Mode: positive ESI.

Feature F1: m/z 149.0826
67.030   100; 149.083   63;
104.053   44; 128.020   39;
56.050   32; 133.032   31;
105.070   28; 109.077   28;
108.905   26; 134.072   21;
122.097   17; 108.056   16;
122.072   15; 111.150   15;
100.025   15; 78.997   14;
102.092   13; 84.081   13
Likely formula C7H8N4 ([M+H]+, ion C7H9N4+). It comes off at 6.5 min.

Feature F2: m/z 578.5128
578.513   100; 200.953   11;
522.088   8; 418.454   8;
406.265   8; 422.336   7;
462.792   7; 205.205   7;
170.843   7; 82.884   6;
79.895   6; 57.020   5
Ion formula probably C34H69NNaO4+. Another ion of the same compound would help confirm this. It comes off at 7.5 min.

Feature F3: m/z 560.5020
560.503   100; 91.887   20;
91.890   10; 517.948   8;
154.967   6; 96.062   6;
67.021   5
Composition C34H67NNaO3+; not identified further. Another ion of the same compound would help confirm this. It comes off at 8.0 min.

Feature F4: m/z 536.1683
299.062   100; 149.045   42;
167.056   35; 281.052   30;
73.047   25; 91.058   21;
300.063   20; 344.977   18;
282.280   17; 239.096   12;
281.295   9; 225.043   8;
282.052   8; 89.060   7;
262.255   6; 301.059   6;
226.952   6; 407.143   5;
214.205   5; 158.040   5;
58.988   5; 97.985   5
Small ions: 149.045 C5H9O5+, 89.060 C4H9O2+. It comes off at 6.9 min.

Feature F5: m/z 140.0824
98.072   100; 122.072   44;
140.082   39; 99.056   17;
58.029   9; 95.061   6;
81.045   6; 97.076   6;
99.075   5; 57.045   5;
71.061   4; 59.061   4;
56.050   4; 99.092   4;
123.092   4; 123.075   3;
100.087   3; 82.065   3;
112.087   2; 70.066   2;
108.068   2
Likely formula C6H9N3O ([M+H]+, ion C6H10N3O+). It comes off at 7.4 min.
Peak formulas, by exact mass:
57.045: C2H5N2+ (loss of C4H5NO)
58.029: C2H4NO+ (loss of C4H6N2)
59.061: C2H7N2+ (loss of C4H3NO)
71.061: C3H7N2+ (loss of C3H3NO)
81.045: C4H5N2+ (loss of C2H5NO)
95.061: C5H7N2+ (loss of CH3NO)
97.076: C5H9N2+ (loss of HNCO)
98.072: C4H8N3+ (loss of C2H2O)
99.056: C4H7N2O+ (loss of C2H3N)
122.072: C6H8N3+ (loss of H2O)
140.082: C6H10N3O+ precursor

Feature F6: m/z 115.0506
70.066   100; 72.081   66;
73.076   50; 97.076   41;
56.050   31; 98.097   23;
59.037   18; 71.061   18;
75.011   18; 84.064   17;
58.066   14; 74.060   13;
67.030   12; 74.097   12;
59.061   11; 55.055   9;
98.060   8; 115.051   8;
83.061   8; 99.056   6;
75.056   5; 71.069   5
Ion formula probably C4H7N2O2+. The call may need more than this one scan. Some main peaks are unassigned, so the spectrum may be mixed. It comes off at 7.5 min.

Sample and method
Instrument: Q Exactive
Study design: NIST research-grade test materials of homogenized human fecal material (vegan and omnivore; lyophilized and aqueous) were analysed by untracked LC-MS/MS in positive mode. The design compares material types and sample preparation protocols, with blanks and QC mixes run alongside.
Run type: blank
Method: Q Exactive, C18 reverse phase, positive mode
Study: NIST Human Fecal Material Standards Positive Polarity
